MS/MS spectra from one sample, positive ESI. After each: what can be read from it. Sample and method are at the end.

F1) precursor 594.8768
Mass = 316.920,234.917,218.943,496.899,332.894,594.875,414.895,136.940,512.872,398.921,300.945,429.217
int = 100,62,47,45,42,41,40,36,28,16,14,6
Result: Likely inorganic or metal-containing ion. Confidence 0.80. tR 0.4 min.

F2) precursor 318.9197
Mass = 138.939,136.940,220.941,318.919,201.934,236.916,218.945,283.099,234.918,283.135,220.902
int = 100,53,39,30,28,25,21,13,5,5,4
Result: Likely inorganic or metal-containing ion. Confidence 0.80. tR 0.4 min.

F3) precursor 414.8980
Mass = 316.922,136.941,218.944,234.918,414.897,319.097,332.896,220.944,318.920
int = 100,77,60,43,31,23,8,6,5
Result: Likely inorganic or metal-containing ion. Confidence 0.80. tR 0.4 min.

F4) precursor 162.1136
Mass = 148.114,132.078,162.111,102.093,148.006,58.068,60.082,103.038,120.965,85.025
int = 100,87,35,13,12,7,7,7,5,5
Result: Losses from the precursor: C2H4O2 to 102.093. Fragments with one fitting formula: 102.093 C5H12NO+. tR 0.4 min.

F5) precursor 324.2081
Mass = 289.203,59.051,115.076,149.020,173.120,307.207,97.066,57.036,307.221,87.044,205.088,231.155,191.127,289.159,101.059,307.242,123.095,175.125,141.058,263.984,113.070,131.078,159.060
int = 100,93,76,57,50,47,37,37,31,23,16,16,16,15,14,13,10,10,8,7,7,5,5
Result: Fragments with one fitting formula: 115.076 C6H11O2+, 97.066 C6H9O+, 87.044 C4H7O2+. tR 0.1 min.

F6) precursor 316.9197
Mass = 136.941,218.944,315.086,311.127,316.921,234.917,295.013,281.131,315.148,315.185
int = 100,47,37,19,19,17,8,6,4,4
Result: Reads as salt cluster ion (C4H9O8PNaK2+). Confidence 0.96. tR 0.5 min.

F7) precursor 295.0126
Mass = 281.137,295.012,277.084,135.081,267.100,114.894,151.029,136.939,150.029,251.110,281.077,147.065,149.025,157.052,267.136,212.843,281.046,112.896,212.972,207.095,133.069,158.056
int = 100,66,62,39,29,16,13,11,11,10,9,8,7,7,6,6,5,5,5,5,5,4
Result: Likely inorganic or metal-containing ion. A better scan would help confirm this. Confidence 0.78. tR 0.5 min.

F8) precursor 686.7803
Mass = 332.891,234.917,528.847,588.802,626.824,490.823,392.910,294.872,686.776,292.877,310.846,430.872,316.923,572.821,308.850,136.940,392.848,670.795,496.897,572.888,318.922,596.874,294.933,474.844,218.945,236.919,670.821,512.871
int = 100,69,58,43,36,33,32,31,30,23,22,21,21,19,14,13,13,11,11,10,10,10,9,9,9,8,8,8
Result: Best ion formula, uncertain: C17H7BrCl2KO18+. tR 0.4 min.

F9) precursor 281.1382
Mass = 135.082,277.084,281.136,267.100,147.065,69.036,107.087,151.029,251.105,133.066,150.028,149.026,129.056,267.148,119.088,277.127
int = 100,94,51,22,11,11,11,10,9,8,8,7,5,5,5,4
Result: Losses from the precursor: C6H10O4 to 135.082. Fragments with one fitting formula: 135.082 C9H11O+. tR 0.5 min.

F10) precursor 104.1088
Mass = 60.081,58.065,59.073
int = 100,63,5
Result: Fragments with one fitting formula: 60.081 C3H10N+, 58.065 C3H8N+. tR 0.4 min.

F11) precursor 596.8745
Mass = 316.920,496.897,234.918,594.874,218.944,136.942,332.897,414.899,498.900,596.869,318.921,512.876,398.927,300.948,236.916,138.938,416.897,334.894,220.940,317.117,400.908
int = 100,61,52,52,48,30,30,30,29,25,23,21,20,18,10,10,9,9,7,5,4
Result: Likely inorganic or metal-containing ion. Confidence 0.80. tR 0.4 min.

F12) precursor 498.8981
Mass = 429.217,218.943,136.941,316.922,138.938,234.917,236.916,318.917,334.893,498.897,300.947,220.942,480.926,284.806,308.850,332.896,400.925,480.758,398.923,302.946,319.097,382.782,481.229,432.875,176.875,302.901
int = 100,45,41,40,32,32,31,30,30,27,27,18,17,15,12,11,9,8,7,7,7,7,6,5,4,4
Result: Likely inorganic or metal-containing ion. Confidence 0.80. tR 0.4 min.

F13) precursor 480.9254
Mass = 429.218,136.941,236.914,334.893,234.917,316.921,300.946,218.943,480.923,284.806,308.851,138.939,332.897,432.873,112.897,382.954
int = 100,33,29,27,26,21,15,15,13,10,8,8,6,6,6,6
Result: Likely inorganic or metal-containing ion. Confidence 0.80. tR 0.4 min.

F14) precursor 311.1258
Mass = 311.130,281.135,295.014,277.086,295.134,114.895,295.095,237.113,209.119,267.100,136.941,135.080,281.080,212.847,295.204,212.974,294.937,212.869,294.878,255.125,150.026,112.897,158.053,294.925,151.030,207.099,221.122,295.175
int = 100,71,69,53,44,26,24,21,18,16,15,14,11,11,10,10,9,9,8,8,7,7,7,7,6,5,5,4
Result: Best ion formula, uncertain: C19H19O4+. The call may need more than this one scan. tR 0.5 min.

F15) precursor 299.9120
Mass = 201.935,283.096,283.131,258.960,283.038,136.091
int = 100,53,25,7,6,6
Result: Likely inorganic or metal-containing ion. A better scan would help confirm this. Confidence 0.74. tR 0.4 min.

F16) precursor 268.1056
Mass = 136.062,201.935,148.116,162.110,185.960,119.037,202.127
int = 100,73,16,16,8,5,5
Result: Ion formula C10H14N5O4+; adduct and structure open. A better scan would help confirm this. tR 0.4 min.

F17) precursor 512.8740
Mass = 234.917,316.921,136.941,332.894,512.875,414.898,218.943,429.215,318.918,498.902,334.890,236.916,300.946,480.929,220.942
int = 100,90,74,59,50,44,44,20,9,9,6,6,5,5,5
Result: Likely inorganic or metal-containing ion. Confidence 0.80. tR 0.4 min.

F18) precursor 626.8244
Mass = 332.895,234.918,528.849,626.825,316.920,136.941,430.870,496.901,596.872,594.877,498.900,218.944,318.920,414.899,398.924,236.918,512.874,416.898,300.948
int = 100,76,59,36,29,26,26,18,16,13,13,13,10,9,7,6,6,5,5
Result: Likely inorganic or metal-containing ion. Confidence 0.80. tR 0.4 min.

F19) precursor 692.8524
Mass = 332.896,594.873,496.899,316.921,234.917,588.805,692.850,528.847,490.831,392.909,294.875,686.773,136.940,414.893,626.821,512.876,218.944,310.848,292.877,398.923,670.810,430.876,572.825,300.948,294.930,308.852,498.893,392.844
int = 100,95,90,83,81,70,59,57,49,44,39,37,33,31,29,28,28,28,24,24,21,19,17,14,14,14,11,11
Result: Likely inorganic or metal-containing ion. A better scan would help confirm this. Confidence 0.77. tR 0.4 min.

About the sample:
Organism or sample type: Mus musculus
Sample: time: 1 year old; method: QTOF positive mode; material: retinal tissue; sex: male
Study: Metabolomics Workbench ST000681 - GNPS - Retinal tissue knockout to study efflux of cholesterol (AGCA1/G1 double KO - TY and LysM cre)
